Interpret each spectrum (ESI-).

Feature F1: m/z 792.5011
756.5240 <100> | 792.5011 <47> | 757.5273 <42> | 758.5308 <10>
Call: Ion C37H71ClN7O9-, likely [M+Cl]- of C37H71N7O9; structure open. This ion alone may not settle the call.
Peaks: m/z 756.5240 C37H70N7O9-; m/z 792.5011 precursor

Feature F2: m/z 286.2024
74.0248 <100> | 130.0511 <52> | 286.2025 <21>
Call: Tentatively the lipid FA 13:0;O amide of glycine (C15H29NO4, [M-H]-).
Peaks: m/z 74.0248 C2H4NO2-; m/z 130.0511 C5H8NO3-; m/z 286.2025 precursor

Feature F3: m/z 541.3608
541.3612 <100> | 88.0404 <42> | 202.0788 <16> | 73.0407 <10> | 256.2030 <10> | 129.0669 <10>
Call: Ion C27H49N4O7-, likely [M-H]- of C27H50N4O7; structure open. A better scan would help confirm this.
Peaks: m/z 73.0407 C2H5N2O-; m/z 88.0404 C3H6NO2-; m/z 129.0669 C5H9N2O2-; m/z 256.2030 C13H26N3O2-; m/z 541.3612 precursor

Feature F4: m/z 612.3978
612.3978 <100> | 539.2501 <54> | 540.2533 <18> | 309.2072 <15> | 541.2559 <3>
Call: The ion is C30H54N5O8-. A better scan would help confirm this.

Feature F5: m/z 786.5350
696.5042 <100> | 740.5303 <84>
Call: Tentative composition C38H72N7O10-. A better scan would help confirm this.
Peaks: m/z 696.5042 C35H66N7O7-; m/z 740.5303 C37H70N7O8-

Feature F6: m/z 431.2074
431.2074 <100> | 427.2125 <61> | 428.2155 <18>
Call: Tentative composition C24H31O7-. May be an in-source fragment.

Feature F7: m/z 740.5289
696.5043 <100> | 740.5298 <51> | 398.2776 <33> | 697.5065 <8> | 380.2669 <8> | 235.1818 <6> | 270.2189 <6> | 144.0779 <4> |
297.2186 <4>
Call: Tentative composition C37H70N7O8-.

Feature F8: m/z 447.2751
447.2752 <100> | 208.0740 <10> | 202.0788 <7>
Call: Tentative composition C26H39O6-.
Peaks: m/z 208.0740 C11H12O4-•; m/z 447.2752 precursor
Chance of each structure for C26H40O6 [M-H]-: COC(=O)C1=C(C)C(C)(CC=C(C)CCC=C(C)CCC(O)C(C)(C)O)C(=O)C(C)=C1O 0.48; not listed 0.52

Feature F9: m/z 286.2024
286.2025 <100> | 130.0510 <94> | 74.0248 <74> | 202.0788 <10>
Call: Tentatively the lipid FA 13:0;O amide of glycine (C15H29NO4, [M-H]-).
Peaks: m/z 74.0248 C2H4NO2-; m/z 130.0510 C5H8NO3-; m/z 286.2025 precursor

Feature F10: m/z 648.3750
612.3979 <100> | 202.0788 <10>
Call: Ion C30H55ClN5O8-, likely [M+Cl]- of C30H55N5O8; structure open. This ion alone may not settle the call.
Peaks: m/z 612.3979 C30H54N5O8-

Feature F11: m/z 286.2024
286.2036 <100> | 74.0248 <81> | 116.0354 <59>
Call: Ion C15H28NO4-, likely [M-H]- of C15H29NO4; structure open. Class: Carboxylic acids and derivatives.
Peaks: m/z 74.0248 C2H4NO2-; m/z 116.0354 C4H6NO3-; m/z 286.2036 precursor

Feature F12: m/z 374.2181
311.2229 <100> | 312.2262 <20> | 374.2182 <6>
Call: Tentative composition C18H32NO7-. A better scan would help confirm this.

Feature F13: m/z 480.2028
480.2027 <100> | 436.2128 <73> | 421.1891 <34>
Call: Ion C27H30NO7-, likely [M-H]- of C27H31NO7; structure open.
Peaks: m/z 421.1891 C25H27NO5-•; m/z 436.2128 C26H30NO5-; m/z 480.2027 precursor

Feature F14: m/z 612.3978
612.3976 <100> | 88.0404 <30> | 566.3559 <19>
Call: Ion C30H54N5O8-, likely [M-H]- of C30H55N5O8; structure open. A better scan would help confirm this.
Peaks: m/z 88.0404 C3H6NO2-; m/z 566.3559 C28H48N5O7-; m/z 612.3976 precursor

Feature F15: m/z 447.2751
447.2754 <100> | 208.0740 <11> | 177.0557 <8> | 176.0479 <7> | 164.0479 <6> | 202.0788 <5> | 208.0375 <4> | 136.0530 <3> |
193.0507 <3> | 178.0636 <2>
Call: [M-H]- of C26H40O6; best candidate, uncertain: COC(=O)C1=C(C)C(C)(CC=C(C)CCC=C(C)CCC(O)C(C)(C)O)C(=O)C(C)=C1O.
Peaks: m/z 136.0530 C8H8O2-•; m/z 164.0479 C9H8O3-•; m/z 176.0479 C10H8O3-•; m/z 177.0557 C10H9O3-; m/z 178.0636 C10H10O3-•; m/z 193.0507 C10H9O4-; m/z 208.0375 C10H8O5-•; m/z 208.0740 C11H12O4-•; m/z 447.2754 precursor
Chance of each structure for C26H40O6 [M-H]-: COC(=O)C1=C(C)C(C)(CC=C(C)CCC=C(C)CCC(O)C(C)(C)O)C(=O)C(C)=C1O 0.51; COC(=O)C1=C(C)C(C)(CC=C(C)CCC2C(C)(O)CCC(O)C2(C)C)C(=O)C(C)=C1O 0.07; not listed 0.42

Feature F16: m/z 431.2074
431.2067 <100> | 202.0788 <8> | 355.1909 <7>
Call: Tentative composition C24H31O7-. May be an in-source fragment.
Peaks: m/z 355.1909 C22H27O4-; m/z 431.2067 precursor

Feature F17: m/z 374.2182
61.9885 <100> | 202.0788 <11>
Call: Tentative composition C18H32NO7-.

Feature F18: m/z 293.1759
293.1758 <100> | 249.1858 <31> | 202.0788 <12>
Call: Ion C17H25O4-, likely [M-H]- of C17H26O4; structure open. A better scan would help confirm this.
Peaks: m/z 249.1858 C16H25O2-; m/z 293.1758 precursor
Chance of each structure for C17H26O4 [M-H]-: CC(C)(C)C1=CC(O)(CCC(=O)O)C=C(C(C)(C)C)C1=O 0.30; CCOC(=O)C1=CC(O)(C(C)(C)C)C(=O)C(C(C)(C)C)=C1 0.03; (3,5-ditert-butyl-4-hydroxyphenyl) 3-hydroxypropanoate, CC(C)(C)c1cc(OC(=O)CCO)cc(C(C)(C)C)c1O 0.03; not listed 0.64

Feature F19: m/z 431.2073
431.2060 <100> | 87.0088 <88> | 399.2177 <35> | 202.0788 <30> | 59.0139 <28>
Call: Tentative composition C24H31O7-.
Peaks: m/z 59.0139 C2H3O2-; m/z 87.0088 C3H3O3-; m/z 431.2060 precursor

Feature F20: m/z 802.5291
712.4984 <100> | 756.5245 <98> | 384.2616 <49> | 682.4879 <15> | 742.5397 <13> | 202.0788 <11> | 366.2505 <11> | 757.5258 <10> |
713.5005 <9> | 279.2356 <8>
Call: Tentative composition C38H72N7O11-.
Peaks: m/z 384.2616 C18H34N5O4-; m/z 712.4984 C35H66N7O8-; m/z 756.5245 C37H70N7O9-

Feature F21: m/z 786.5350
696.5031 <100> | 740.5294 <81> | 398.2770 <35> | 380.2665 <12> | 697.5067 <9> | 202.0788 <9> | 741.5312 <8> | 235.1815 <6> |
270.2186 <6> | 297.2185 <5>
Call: Tentative composition C38H72N7O10-.
Peaks: m/z 235.1815 C14H23N2O-; m/z 270.2186 C14H28N3O2-; m/z 297.2185 C16H29N2O3-; m/z 696.5031 C35H66N7O7-; m/z 740.5294 C37H70N7O8-

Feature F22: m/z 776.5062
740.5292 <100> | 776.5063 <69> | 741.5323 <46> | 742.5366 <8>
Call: [M+Cl]- of C37H71N7O8; a weak lead is Aspercryptin A2, CCCCCCCCCCC(CO)NC(=O)C(CC(N)=O)NC(=O)C(CCCCCC)NC(=O)C(NC(=O)C(NC(=O)C(C)N)C(C)O)C(C)CC or something close to it. This ion alone may not settle the call.
Peaks: m/z 740.5292 C37H70N7O8-; m/z 776.5063 precursor

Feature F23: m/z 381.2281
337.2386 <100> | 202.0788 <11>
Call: Ion C21H33O6-, likely [M-H]- of C21H34O6; structure open.
Peaks: m/z 337.2386 C20H33O4-

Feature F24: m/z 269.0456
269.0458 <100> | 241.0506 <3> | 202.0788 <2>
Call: Ion C15H9O5-, likely [M-H]- of C15H10O5; structure open.
Peaks: m/z 241.0506 C14H9O4-; m/z 269.0458 precursor
Chance of each structure for C15H10O5 [M-H]-: Morindone, Cc1ccc2c(c1O)C(=O)c1ccc(O)c(O)c1C2=O 0.16; Islandicin, Cc1cc(O)c2c(c1O)C(=O)c1cccc(O)c1C2=O 0.15; 2,3,8-trihydroxy-1-methylanthracene-9,10-dione, Cc1c(O)c(O)cc2c1C(=O)c1c(O)cccc1C2=O 0.09; 2-Hydroxychrysophanol, Cc1cc2c(c(O)c1O)C(=O)c1c(O)cccc1C2=O 0.07; 1,2,5-trihydroxy-7-methylanthracene-9,10-dione, Cc1cc(O)c2c(c1)C(=O)c1c(ccc(O)c1O)C2=O 0.03; not listed 0.50

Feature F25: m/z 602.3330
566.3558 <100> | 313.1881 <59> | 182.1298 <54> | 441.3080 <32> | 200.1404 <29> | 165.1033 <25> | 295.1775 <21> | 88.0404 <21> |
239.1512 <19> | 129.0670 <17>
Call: Tentative composition C28H49ClN5O7-.
Peaks: m/z 88.0404 C3H6NO2-; m/z 129.0670 C5H9N2O2-; m/z 165.1033 C9H13N2O-; m/z 182.1298 C9H16N3O-; m/z 200.1404 C9H18N3O2-; m/z 239.1512 C11H19N4O2-; m/z 295.1775 C14H23N4O3-; m/z 313.1881 C14H25N4O4-; m/z 441.3080 C22H41N4O5-; m/z 566.3558 C28H48N5O7-

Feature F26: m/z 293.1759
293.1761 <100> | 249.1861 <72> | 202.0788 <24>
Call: Ion C17H25O4-, likely [M-H]- of C17H26O4; structure open. A better scan would help confirm this.
Peaks: m/z 249.1861 C16H25O2-; m/z 293.1761 precursor
Chance of each structure for C17H26O4 [M-H]-: CC(C)(C)C1=CC(O)(CCC(=O)O)C=C(C(C)(C)C)C1=O 0.30; CCOC(=O)C1=CC(O)(C(C)(C)C)C(=O)C(C(C)(C)C)=C1 0.03; (3,5-ditert-butyl-4-hydroxyphenyl) 3-hydroxypropanoate, CC(C)(C)c1cc(OC(=O)CCO)cc(C(C)(C)C)c1O 0.03; not listed 0.64

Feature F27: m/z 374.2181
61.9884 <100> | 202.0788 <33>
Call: Tentative composition C18H32NO7-.

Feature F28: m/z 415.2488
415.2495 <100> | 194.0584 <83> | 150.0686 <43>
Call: Ion C25H35O5-, likely [M-H]- of C25H36O5; structure open. Class: Prenol lipids.
Peaks: m/z 150.0686 C9H10O2-•; m/z 194.0584 C10H10O4-•; m/z 415.2495 precursor
Chance of each structure for C25H36O5 [M-H]-: CC(=CCC1(C)C(=O)C(C)=C(O)C(C(=O)O)=C1C)CCC=C(C)CCC1OC1(C)C 0.21; COC(=O)C1=C(C)C(C)(CC=C(C)CCC=C(C)CCC2OC2(C)C)C(=O)C=C1O 0.04; CC1=C2OC3(CC2(C)C(C)=C(C(=O)O)C1=O)C(C)CCC1C(C)(C)C(O)CCC13C 0.03; not listed 0.72

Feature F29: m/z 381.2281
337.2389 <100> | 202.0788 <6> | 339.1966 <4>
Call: Ion C21H33O6-, likely [M-H]- of C21H34O6; structure open.
Peaks: m/z 337.2389 C20H33O4-

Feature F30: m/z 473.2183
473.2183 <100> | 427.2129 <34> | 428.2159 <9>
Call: The ion is C26H33O8-. A better scan would help confirm this.
Peaks: m/z 427.2129 C25H31O6-; m/z 473.2183 precursor

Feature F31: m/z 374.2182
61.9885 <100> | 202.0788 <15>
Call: Tentative composition C18H32NO7-.

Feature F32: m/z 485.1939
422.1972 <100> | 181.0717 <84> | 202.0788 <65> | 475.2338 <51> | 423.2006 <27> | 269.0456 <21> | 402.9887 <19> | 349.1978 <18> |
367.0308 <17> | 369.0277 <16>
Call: Unknown.

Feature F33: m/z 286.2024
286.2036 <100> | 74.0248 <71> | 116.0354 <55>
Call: Ion C15H28NO4-, likely [M-H]- of C15H29NO4; structure open. Class: Carboxylic acids and derivatives.
Peaks: m/z 74.0248 C2H4NO2-; m/z 116.0354 C4H6NO3-; m/z 286.2036 precursor

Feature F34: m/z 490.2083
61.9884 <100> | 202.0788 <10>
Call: Tentative composition C25H32NO9-. A better scan would help confirm this.
